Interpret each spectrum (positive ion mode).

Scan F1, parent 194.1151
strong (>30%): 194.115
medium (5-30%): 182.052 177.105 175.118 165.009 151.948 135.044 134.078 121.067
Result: Composition C11H16NO2+; not identified further. A better scan would help confirm this. It comes off at 214 s.

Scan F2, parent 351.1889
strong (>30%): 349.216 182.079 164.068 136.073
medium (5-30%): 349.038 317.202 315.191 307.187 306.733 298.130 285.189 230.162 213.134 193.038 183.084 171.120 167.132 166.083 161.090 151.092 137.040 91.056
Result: Ion formula probably C18H27N2O5+. A better scan would help confirm this. It comes off at 210 s.

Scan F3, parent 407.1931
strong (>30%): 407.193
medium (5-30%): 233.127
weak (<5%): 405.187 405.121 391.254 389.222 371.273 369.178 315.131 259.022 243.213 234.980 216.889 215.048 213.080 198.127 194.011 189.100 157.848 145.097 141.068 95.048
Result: Composition C22H28N2NaO4+; not identified further. This ion alone may not settle the call. It comes off at 216 s.

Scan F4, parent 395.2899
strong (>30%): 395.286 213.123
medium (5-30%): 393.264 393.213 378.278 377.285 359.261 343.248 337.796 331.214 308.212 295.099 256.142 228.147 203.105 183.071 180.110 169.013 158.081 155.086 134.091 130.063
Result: Ion formula probably C22H39N2O4+. A better scan would help confirm this. It comes off at 212 s.

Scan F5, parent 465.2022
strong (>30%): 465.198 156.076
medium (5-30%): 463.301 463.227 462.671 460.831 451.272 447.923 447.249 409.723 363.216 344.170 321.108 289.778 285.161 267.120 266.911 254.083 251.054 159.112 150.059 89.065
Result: No confident formula. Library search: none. It comes off at 221 s.

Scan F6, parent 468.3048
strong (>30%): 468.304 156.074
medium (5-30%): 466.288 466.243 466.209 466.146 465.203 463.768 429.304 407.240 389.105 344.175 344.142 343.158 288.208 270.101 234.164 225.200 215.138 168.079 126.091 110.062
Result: Ion formula probably C24H42N3O6+. A better scan would help confirm this. It comes off at 222 s.

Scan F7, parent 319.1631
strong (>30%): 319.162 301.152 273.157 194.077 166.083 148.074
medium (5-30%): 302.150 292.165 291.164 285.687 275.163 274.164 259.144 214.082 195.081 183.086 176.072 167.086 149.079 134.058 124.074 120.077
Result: Ion formula probably C17H23N2O4+. A better scan would help confirm this. It comes off at 223 s.

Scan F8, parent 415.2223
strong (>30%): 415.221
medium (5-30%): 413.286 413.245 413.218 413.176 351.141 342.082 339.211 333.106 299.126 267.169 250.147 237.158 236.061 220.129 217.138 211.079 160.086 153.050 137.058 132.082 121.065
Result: Ion formula probably C23H31N2O5+. A better scan would help confirm this. It comes off at 209 s.

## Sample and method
Sample origin: Mus musculus
Acquired on: maXis
Preparation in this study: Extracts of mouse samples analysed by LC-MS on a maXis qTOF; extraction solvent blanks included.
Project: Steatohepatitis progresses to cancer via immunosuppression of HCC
Tags: HCC, NAFLD, NASH
